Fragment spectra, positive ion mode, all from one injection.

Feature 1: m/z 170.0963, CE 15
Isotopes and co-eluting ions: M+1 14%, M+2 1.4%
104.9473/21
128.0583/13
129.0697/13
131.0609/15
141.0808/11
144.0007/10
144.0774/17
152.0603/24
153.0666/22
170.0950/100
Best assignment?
Composition C12H12N+; not identified further. Elutes at 9.5 min.

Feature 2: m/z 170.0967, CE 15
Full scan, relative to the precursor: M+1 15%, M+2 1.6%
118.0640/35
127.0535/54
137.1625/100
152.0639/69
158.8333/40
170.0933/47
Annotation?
Ion formula probably C12H12N+. Elutes at 12.1 min.

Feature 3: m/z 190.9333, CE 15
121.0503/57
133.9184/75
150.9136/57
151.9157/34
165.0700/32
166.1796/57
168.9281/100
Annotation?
Reads as inorganic or metal-containing ion. This scan alone may not settle the call. Elutes at 14.5 min.

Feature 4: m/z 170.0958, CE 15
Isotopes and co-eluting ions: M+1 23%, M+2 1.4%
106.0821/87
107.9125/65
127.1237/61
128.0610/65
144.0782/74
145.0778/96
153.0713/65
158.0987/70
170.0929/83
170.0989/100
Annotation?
Ion formula probably C12H12N+. Some main peaks are unassigned, so the spectrum may be mixed. Elutes at 10.9 min.

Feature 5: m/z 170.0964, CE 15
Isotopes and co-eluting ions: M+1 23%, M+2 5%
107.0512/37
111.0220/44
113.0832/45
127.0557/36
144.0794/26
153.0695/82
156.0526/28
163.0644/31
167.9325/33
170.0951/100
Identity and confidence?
Composition C12H12N+; not identified further. This scan alone may not settle the call. Elutes at 12.3 min.

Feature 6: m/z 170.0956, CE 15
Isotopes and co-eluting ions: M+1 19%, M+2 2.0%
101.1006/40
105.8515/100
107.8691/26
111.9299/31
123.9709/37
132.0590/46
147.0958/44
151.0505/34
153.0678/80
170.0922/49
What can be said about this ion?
Ion formula probably C12H12N+. This scan alone may not settle the call. Some main peaks are unassigned, so the spectrum may be mixed. Elutes at 13.0 min.

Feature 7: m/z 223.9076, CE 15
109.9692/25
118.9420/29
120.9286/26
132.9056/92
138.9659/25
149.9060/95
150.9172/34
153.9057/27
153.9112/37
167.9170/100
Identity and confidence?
Reads as inorganic or metal-containing ion. This scan alone may not settle the call. Elutes at 14.6 min.

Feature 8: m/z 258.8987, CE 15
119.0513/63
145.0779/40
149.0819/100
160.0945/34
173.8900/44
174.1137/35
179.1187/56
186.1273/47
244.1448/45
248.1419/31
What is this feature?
No formula scored well. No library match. The spectrum may be mixed. Elutes at 10.3 min.

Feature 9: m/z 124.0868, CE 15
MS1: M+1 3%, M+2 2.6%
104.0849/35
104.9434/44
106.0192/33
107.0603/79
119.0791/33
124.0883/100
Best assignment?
Ion C6H10N3+, likely [M+H]+ of C6H9N3; structure open. Elutes at 9.9 min.

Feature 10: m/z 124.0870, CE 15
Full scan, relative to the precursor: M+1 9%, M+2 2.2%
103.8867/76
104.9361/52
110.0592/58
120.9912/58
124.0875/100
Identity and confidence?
Ion formula probably C6H10N3+. Some main peaks are unassigned, so the spectrum may be mixed. Elutes at 10.9 min.

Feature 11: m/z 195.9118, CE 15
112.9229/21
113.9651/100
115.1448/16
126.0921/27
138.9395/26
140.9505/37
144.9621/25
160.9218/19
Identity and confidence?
Reads as inorganic or metal-containing ion. This scan alone may not settle the call. Elutes at 13.9 min.

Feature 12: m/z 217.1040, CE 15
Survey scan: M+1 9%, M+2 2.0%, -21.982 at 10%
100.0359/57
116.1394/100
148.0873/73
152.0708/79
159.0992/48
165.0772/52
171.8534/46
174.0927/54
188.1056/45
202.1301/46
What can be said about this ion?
No formula scored well. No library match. Elutes at 10.5 min.

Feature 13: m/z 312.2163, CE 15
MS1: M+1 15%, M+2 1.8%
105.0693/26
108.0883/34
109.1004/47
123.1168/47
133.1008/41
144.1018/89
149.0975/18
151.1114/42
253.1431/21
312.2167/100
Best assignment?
Ion formula probably C17H30NO4+. Elutes at 6.5 min.
Annotated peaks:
- m/z 105.0693 C8H9+
- m/z 109.1004 C8H13+
- m/z 123.1168 C9H15+
- m/z 133.1008 C10H13+
- m/z 144.1018 C7H14NO2+
- m/z 149.0975 C10H13O+
- m/z 151.1114 C10H15O+
- m/z 253.1431 C14H21O4+
- m/z 312.2167 C17H30NO4+ (precursor)

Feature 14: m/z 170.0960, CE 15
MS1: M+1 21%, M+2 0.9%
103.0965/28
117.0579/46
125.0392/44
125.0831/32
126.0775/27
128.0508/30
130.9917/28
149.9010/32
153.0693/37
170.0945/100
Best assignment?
Composition C12H12N+; not identified further. This scan alone may not settle the call. Some main peaks are unassigned, so the spectrum may be mixed. Elutes at 10.1 min.

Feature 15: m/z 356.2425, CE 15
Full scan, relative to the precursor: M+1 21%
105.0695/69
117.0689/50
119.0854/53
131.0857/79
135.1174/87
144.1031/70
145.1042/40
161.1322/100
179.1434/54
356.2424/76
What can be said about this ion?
Ion formula probably C19H34NO5+. This scan alone may not settle the call. Elutes at 6.4 min.
Annotated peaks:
- m/z 105.0695 C8H9+
- m/z 117.0689 C9H9+
- m/z 119.0854 C9H11+
- m/z 131.0857 C10H11+
- m/z 135.1174 C10H15+
- m/z 144.1031 C7H14NO2+
- m/z 161.1322 C12H17+
- m/z 179.1434 C12H19O+
- m/z 356.2424 C19H34NO5+ (precursor)

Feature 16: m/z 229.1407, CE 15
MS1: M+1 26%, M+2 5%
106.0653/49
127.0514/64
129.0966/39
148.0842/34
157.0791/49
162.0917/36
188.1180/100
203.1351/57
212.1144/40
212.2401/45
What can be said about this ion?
Losses from the precursor: NH3 to 212.1144. Fragments with one fitting formula: 106.0653 C7H8N+. No formula scored well. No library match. Elutes at 11.3 min.

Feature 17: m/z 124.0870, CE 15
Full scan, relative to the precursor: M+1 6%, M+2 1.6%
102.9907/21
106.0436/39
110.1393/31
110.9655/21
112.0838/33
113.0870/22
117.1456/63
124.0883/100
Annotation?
Ion formula probably C6H10N3+. This scan alone may not settle the call. Some main peaks are unassigned, so the spectrum may be mixed. Elutes at 10.7 min.

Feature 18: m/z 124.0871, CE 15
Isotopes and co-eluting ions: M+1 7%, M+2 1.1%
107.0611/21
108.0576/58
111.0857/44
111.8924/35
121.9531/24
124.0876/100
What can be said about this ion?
Ion formula probably C6H10N3+. Elutes at 12.5 min.

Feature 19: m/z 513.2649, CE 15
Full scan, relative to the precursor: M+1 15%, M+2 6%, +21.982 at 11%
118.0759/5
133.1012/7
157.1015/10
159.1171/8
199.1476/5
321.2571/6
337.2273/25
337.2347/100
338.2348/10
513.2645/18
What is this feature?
Ion C24H42NaO10+, likely [M+Na]+ of C24H42O10; structure open. This scan alone may not settle the call. Elutes at 7.2 min.
Chance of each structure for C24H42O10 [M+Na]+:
- 0.06 10-Hydroxy-octadec-12Z-enoate-9-glucuronide, CCCCCC=CCC(O)C(CCCCCCCC(=O)O)OC1OC(C(=O)O)C(O)C(O)C1O
- 0.05 9-Hydroxy-10-O-glucuronoside-12Z-octadecenoate, CCCCCC=CCC(OC1OC(C(=O)O)C(O)C(O)C1O)C(O)CCCCCCCC(=O)O
- 0.04 12-Hydroxy-13-O-glucuronoside-octadec-9Z-enoate, CCCCCC(O)C(CC=CCCCCCCCC(=O)O)OC1OC(C(=O)O)C(O)C(O)C1O
- 0.04 12-O-Glucuronoside-13-hydroxyoctadec-9Z-enoate, CCCCCC(OC1OC(C(=O)O)C(O)C(O)C1O)C(O)CC=CCCCCCCCC(=O)O
- 0.81 none of these
Annotated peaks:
- m/z 133.1012 C10H13+
- m/z 157.1015 C12H13+
- m/z 159.1171 C12H15+
- m/z 337.2347 C18H34NaO4+
- m/z 513.2645 C24H42NaO10+ (precursor)

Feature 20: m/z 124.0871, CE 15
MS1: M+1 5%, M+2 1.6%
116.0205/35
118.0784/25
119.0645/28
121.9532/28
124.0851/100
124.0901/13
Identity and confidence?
Ion formula probably C6H10N3+. This scan alone may not settle the call. Elutes at 10.1 min.

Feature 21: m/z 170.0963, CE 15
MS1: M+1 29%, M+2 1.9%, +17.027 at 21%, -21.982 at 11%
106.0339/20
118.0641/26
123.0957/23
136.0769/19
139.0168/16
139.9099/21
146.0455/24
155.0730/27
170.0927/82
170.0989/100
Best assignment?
Ion formula probably C12H12N+. Elutes at 11.1 min.

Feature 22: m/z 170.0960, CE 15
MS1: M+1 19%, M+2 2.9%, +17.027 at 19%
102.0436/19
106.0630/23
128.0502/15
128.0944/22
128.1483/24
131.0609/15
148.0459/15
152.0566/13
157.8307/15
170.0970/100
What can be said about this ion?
Ion formula probably C12H12N+. This scan alone may not settle the call. Some main peaks are unassigned, so the spectrum may be mixed. Elutes at 11.7 min.

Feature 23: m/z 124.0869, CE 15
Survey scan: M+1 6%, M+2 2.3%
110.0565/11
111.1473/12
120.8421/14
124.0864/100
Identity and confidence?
Ion formula probably C6H10N3+. Elutes at 11.6 min.

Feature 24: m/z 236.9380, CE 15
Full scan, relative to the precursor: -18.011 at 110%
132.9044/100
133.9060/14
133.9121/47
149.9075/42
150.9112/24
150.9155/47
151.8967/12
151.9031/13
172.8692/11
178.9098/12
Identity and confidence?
Reads as inorganic or metal-containing ion. Elutes at 14.5 min.

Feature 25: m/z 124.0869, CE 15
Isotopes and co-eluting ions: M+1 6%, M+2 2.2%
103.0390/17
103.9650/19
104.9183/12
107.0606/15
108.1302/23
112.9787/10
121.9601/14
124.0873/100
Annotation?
Ion formula probably C6H10N3+. Elutes at 12.8 min.

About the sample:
Instrument: Waters SYNAPT G2-S
